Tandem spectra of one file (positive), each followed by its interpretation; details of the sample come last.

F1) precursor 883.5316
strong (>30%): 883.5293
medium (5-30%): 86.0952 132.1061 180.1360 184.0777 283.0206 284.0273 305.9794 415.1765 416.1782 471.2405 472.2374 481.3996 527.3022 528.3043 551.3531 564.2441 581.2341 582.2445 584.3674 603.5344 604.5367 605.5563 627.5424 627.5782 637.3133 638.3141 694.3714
Fragments with one fitting formula: 86.0952 C5H12N+. Often a marker: 86.0952 (leucine or isoleucine immonium); isomers are possible. No formula scored well. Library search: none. Eluted at 566 s.

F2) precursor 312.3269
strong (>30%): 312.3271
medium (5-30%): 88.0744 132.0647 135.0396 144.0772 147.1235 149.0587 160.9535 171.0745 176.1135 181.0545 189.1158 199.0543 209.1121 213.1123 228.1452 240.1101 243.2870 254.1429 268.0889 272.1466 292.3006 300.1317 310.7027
Fragments with one fitting formula: 88.0744 C4H10NO+. No formula scored well. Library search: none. Eluted at 568 s.

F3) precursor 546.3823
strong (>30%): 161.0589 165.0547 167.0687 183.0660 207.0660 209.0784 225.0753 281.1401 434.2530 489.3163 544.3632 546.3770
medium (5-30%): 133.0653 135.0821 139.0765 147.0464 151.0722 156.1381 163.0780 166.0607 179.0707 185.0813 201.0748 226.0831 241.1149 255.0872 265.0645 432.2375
No formula scored well. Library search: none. Eluted at 568 s.

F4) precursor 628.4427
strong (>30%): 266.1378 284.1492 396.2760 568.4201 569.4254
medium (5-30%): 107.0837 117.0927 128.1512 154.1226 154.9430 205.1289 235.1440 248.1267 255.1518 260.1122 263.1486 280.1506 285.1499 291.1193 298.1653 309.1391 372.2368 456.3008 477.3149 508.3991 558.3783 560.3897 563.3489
Losses from the precursor: C2H4O2 to 568.4201. No formula scored well. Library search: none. Eluted at 580 s.

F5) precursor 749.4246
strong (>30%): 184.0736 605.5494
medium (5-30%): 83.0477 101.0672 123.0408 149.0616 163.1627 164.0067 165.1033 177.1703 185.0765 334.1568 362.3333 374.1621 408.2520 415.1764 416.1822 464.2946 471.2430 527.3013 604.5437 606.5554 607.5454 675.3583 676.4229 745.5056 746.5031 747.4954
No formula scored well. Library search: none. Eluted at 607 s.

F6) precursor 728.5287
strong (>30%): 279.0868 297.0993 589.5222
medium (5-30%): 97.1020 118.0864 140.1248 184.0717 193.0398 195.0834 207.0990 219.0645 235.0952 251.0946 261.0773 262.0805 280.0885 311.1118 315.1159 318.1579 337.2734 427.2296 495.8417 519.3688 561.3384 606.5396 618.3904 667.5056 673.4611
Fragments with one fitting formula: 118.0864 C5H12NO2+, 97.1020 C7H13+. No formula scored well. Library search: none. Eluted at 624 s.

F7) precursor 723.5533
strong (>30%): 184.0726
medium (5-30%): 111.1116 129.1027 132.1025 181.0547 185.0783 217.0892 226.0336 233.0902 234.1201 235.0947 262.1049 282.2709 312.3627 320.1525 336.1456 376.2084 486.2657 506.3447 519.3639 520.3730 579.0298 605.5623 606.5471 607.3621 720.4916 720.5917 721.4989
Fragments with one fitting formula: 132.1025 C6H14NO2+, 129.1027 C6H13N2O+. No formula scored well. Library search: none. Eluted at 628 s.

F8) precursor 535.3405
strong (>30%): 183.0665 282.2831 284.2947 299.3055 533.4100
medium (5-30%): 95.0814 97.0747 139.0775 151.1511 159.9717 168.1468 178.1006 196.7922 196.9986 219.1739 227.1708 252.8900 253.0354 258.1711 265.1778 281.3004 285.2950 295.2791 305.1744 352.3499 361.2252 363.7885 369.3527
Tentative composition C29H52KO6+. This ion alone may not settle the call. Much of the strong signal is not assigned to this ion. Eluted at 629 s.

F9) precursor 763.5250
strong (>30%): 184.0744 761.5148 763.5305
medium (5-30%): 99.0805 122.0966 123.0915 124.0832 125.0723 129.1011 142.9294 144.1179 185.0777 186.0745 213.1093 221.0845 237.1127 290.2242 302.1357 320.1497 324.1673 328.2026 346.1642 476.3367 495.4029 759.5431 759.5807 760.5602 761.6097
Fragments with one fitting formula: 123.0915 C7H11N2+, 122.0966 C8H12N+. No formula scored well. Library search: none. Eluted at 694 s.

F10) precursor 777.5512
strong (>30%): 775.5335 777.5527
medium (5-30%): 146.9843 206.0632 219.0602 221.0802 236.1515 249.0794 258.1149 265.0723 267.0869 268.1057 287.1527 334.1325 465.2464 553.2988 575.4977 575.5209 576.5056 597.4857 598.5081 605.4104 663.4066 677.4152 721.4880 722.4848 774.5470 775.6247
Losses from the precursor: C4H8 to 721.4880, C6H12O6 to 597.4857. No formula scored well. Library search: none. Eluted at 729 s.

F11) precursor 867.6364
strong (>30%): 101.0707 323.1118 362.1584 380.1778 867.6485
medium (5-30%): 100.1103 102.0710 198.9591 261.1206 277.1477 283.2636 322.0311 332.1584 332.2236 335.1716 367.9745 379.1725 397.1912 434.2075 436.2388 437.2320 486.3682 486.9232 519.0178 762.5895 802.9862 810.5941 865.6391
Fragments with one fitting formula: 101.0707 C4H9N2O+. No formula scored well. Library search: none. Eluted at 739 s.

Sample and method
Organism listed for the study: Homo sapiens
Mass spectrometer: maXis
Preparation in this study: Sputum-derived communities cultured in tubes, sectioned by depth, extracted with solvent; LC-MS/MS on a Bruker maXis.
Sample metadata: material: sputum culture section
Data set: 3D WinCF Tubes
Repository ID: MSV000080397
